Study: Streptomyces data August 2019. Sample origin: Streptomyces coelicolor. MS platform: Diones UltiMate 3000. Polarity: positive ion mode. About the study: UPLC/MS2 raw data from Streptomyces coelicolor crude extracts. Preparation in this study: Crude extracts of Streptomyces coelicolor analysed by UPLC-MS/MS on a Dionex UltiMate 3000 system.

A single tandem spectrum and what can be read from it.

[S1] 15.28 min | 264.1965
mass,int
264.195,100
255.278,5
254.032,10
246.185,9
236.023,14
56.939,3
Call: Best ion formula, uncertain: C16H26NO2+.
